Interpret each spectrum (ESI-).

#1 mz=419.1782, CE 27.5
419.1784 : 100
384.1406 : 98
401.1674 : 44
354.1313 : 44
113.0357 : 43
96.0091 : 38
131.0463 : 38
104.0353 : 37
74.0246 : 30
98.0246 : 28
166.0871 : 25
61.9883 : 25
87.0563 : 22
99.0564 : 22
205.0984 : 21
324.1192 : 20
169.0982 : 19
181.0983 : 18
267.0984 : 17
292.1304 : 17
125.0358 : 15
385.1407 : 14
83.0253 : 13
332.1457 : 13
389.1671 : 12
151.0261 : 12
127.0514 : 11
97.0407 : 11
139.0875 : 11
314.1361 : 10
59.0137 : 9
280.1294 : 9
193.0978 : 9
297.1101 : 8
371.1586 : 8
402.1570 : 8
Tentative composition C16H27N4O9-.
Peak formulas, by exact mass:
m/z 59.0137 C2H3O2-
m/z 74.0246 C2H4NO2-
m/z 83.0253 C3H3N2O-
m/z 87.0563 C3H7N2O-
m/z 96.0091 C4H2NO2-
m/z 97.0407 C4H5N2O-
m/z 98.0246 C4H4NO2-
m/z 99.0564 C4H7N2O-
m/z 104.0353 C3H6NO3-
m/z 113.0357 C4H5N2O2-
m/z 125.0358 C5H5N2O2-
m/z 127.0514 C5H7N2O2-
m/z 131.0463 C4H7N2O3-
m/z 139.0875 C7H11N2O-
m/z 166.0871 C9H12NO2-
m/z 169.0982 C8H13N2O2-
m/z 181.0983 C9H13N2O2-
m/z 205.0984 C11H13N2O2-
m/z 292.1304 C14H18N3O4-
m/z 297.1101 C13H17N2O6-
m/z 314.1361 C13H20N3O6-
m/z 354.1313 C15H20N3O7- loss of CH7NO2
m/z 371.1586 C15H23N4O7- loss of CH4O2
m/z 419.1784 C16H27N4O9- precursor

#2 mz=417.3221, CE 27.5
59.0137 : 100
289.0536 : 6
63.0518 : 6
Ion C23H45O6-, likely [M-H]- of C23H46O6; structure open.
Peak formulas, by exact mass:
m/z 59.0137 C2H3O2-

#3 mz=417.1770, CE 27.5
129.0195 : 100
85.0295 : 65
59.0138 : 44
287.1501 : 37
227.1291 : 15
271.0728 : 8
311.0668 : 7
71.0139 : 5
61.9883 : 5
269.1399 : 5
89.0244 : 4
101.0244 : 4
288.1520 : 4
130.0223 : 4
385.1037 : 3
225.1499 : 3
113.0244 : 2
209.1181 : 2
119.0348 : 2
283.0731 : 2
Tentative composition C19H29O10-.
Peak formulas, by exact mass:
m/z 59.0138 C2H3O2-
m/z 71.0139 C3H3O2-
m/z 85.0295 C4H5O2-
m/z 129.0195 C5H5O4-
m/z 227.1291 C12H19O4-
m/z 269.1399 C14H21O5-
m/z 287.1501 C14H23O6-

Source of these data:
Source given for the study: Lycium chinense
Mass spectrometer: Q Exactive
Data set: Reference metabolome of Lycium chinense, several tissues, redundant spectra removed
